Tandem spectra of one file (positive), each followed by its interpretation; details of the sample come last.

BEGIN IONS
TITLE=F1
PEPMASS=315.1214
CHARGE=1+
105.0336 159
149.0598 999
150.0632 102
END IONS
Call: [M+H]+ of C18H18O5, probably Diethylene glycol dibenzoate, O=C(OCCOCCOC(=O)c1ccccc1)c1ccccc1. RT = 3 s.
Peaks: m/z 149.0598 C9H9O2+ (C9H10O3 lost); m/z 105.0336 C7H5O+ benzoyl
Ranked candidates for C18H18O5 [M+H]+: Diethylene glycol dibenzoate, O=C(OCCOCCOC(=O)c1ccccc1)c1ccccc1 (0.84); something else (0.16)

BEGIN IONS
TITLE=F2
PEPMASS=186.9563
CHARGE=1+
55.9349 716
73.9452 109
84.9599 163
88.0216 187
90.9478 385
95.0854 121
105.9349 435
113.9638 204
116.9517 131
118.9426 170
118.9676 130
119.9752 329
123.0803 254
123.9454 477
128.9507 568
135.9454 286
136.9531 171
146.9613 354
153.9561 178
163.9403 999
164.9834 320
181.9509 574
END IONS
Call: Likely inorganic or metal-containing ion. RT = 5 s

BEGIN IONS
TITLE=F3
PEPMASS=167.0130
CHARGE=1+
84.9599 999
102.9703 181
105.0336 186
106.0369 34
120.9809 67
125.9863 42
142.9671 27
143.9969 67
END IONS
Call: Likely inorganic or metal-containing ion. RT = 5 s

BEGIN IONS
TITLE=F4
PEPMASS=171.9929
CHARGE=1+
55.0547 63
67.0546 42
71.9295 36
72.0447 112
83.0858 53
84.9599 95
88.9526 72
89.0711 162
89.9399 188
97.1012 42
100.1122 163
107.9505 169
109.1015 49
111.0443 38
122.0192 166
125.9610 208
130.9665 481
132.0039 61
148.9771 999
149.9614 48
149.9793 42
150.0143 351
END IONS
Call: Likely inorganic or metal-containing ion. RT = 5 s

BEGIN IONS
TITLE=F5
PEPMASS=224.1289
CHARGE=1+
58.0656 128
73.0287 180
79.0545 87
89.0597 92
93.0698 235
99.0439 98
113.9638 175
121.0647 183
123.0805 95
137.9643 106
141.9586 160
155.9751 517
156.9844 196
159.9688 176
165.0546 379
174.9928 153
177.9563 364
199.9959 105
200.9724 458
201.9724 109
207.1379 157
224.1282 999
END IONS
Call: Tentative composition C12H18NO3+. The call may need more than this one scan. Much of the strong signal is not assigned to this ion. RT = 6 s

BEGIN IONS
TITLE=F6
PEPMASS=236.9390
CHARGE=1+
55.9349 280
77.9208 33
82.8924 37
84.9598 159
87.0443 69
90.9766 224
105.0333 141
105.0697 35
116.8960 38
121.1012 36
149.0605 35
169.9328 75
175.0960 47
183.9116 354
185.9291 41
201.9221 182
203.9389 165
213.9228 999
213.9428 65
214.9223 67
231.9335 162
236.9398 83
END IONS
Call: Likely inorganic or metal-containing ion. RT = 6 s

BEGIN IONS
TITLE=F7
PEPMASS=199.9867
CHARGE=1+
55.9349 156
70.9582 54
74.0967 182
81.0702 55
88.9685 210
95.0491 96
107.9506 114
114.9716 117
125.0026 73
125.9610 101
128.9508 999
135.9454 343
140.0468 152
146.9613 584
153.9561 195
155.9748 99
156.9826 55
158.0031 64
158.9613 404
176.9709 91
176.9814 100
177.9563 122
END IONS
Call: Likely inorganic or metal-containing ion. RT = 6 s

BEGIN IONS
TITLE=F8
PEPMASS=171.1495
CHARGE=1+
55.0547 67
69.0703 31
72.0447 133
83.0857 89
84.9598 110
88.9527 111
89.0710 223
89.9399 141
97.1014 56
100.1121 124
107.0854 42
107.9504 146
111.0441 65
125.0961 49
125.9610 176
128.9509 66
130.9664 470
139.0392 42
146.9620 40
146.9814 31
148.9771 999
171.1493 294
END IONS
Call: Tentative composition C9H19N2O+. Much of the strong signal is not assigned to this ion. RT = 7 s

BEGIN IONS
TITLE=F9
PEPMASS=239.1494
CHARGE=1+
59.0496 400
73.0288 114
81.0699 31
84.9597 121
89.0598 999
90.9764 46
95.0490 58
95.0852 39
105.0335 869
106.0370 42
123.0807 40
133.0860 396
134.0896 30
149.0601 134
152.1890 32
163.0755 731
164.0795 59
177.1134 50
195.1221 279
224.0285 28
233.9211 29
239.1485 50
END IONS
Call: [M+H]+ of C10H22O6; best candidate, uncertain: pentaethylene glycol, OCCOCCOCCOCCOCCO. Class: Organooxygen compounds. RT = 7 s.
Peaks: m/z 239.1485 C10H23O6+ precursor; m/z 195.1221 C8H19O5+ (C2H4O lost); m/z 133.0860 C6H13O3+ (C4H10O3 lost); m/z 123.0807 C8H11O+ (C2H12O5 lost); m/z 105.0335 C7H5O+ (C3H18O5 lost); m/z 95.0490 C6H7O+ (C4H16O5 lost); m/z 89.0598 C4H9O2+ (C6H14O4 lost); m/z 73.0288 C3H5O2+ (C7H18O4 lost); m/z 59.0496 C3H7O+ (C7H16O5 lost)
Ranked candidates for C10H22O6 [M+H]+: pentaethylene glycol, OCCOCCOCCOCCOCCO (0.54); something else (0.46)

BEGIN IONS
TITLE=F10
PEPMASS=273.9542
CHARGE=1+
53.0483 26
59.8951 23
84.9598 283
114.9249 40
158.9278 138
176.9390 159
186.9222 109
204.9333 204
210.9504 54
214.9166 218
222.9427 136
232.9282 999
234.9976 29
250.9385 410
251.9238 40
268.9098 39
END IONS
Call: Likely inorganic or metal-containing ion. RT = 10 s

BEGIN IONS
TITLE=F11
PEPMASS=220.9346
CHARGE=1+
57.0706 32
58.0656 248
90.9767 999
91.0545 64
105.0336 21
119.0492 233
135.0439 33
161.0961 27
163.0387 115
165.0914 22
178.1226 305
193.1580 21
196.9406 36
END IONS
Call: Formula: undetermined. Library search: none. RT = 11 s

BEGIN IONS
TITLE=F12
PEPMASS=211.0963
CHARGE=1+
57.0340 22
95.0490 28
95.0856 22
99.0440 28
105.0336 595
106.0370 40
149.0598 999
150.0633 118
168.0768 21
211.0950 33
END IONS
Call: [M+H]+ of C11H14O4; best candidate, uncertain: 2-(2-Hydroxyethoxy)ethyl benzoate, O=C(OCCOCCO)c1ccccc1. Class: Benzene and substituted derivatives. RT = 14 s.
Peaks: m/z 211.0950 C11H15O4+ precursor; m/z 149.0598 C9H9O2+ (C2H6O2 lost); m/z 105.0336 C7H5O+ (C4H10O3 lost)
Ranked candidates for C11H14O4 [M+H]+: 2-(2-Hydroxyethoxy)ethyl benzoate, O=C(OCCOCCO)c1ccccc1 (0.62); something else (0.38)

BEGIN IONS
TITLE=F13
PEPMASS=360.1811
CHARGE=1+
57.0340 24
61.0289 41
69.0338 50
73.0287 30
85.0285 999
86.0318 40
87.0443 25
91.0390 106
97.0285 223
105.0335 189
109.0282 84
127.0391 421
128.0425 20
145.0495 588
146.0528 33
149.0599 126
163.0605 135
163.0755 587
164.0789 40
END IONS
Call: [M+NH4]+ of C20H22O5; a weak lead is Di(propylene glycol) dibenzoate, CC(COCC(C)OC(=O)c1ccccc1)OC(=O)c1ccccc1 or something close to it. Class: Benzene and substituted derivatives. A better scan would help confirm this. RT = 14 s.
Peaks: m/z 163.0755 C10H11O2+ (C10H15NO3 lost); m/z 163.0605 C6H11O5+ (C14H15N lost); m/z 149.0599 C9H9O2+; m/z 145.0495 C6H9O4+; m/z 127.0391 C6H7O3+; m/z 109.0282 C6H5O2+; m/z 105.0335 C7H5O+; m/z 97.0285 C5H5O2+; m/z 91.0390 C3H7O3+; m/z 85.0285 C4H5O2+; m/z 69.0338 C4H5O+; m/z 61.0289 C2H5O2+
Ranked candidates for C20H22O5 [M+NH4]+: Di(propylene glycol) dibenzoate, CC(COCC(C)OC(=O)c1ccccc1)OC(=O)c1ccccc1 (0.29); 2-(2-benzoyloxypropoxy)propyl benzoate, CC(COC(=O)c1ccccc1)OCC(C)OC(=O)c1ccccc1 (0.15); 2-(1-benzoyloxypropan-2-yloxy)propyl benzoate, CC(COC(=O)c1ccccc1)OC(C)COC(=O)c1ccccc1 (0.08); 3-(3-benzoyloxypropoxy)propyl benzoate, O=C(OCCCOCCCOC(=O)c1ccccc1)c1ccccc1 (0.04); something else (0.44)

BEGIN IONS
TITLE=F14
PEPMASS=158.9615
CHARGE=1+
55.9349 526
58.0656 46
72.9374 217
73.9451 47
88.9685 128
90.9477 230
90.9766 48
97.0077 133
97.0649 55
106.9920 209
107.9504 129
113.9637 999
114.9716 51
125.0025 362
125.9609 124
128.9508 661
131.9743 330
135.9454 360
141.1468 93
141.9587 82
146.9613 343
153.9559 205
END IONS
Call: Likely inorganic or metal-containing ion. RT = 15 s

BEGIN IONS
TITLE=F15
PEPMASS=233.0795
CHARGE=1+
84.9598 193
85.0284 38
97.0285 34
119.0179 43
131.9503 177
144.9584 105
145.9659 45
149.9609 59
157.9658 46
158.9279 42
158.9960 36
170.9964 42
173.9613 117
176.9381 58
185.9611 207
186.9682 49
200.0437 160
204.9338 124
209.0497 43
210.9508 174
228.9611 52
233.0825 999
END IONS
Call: Likely inorganic or metal-containing ion. A better scan would help confirm this. RT = 15 s

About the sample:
Acquired on: Q Exactive
Study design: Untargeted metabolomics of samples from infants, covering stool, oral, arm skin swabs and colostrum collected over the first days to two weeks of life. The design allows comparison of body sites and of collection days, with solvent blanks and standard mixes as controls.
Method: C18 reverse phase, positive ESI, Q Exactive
Run type: blank
MassIVE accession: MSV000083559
